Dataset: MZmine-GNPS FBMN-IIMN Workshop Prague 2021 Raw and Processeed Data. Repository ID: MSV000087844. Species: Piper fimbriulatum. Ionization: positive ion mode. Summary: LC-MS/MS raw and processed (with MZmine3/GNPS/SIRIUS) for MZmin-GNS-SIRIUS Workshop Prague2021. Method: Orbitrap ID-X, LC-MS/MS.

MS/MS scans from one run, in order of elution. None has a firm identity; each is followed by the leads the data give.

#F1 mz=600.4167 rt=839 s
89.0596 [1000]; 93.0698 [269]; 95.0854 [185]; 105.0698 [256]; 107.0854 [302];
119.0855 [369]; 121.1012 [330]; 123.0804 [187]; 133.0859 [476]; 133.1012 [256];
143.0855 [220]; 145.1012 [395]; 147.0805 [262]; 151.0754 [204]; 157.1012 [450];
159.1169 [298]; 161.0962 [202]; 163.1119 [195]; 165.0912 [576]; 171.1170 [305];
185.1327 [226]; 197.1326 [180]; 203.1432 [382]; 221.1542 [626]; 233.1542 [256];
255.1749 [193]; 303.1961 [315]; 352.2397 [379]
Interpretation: Low-mass fragments fit 171.1170 C13H15+, 165.0912 C10H13O2+, 163.1119 C11H15O+, 159.1169 C12H15+, 157.1012 C12H13+, 151.0754 C9H11O2+, 145.1012 C11H13+, 143.0855 C11H11+, 133.1012 C10H13+, 133.0859 C6H13O3+, 123.0804 C8H11O+, 121.1012 C9H13+, 119.0855 C9H11+, 107.0854 C8H11+, 105.0698 C8H9+, 95.0854 C7H11+, 93.0698 C7H9+, 89.0596 C4H9O2+. Often a marker: 133.0859 (polyethylene glycol unit), 89.0596 (polyethylene glycol unit); isomers are possible.

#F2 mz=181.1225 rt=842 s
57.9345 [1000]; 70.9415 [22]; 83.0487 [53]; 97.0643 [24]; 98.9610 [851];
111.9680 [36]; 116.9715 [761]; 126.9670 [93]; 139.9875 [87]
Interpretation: Best ion formula, uncertain: C11H17O2+. The call may need more than this one scan. Much of the strong signal is not assigned to this ion.

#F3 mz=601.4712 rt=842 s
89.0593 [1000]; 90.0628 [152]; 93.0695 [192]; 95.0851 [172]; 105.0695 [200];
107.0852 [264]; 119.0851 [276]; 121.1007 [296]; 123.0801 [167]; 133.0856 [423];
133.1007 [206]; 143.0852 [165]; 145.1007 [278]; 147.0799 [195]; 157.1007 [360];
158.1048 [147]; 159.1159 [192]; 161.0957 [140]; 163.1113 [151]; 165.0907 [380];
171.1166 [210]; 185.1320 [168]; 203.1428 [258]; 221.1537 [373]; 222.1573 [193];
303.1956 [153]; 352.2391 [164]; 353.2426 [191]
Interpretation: Tentatively Polidocanol, CCCCCCCCCCCCOCCOCCOCCOCCOCCOCCOCCOCCOCCO or a related isomer (C30H62O10, [M+NH4]+). The selected precursor is its M+1 isotope peak. (p = 0.54)
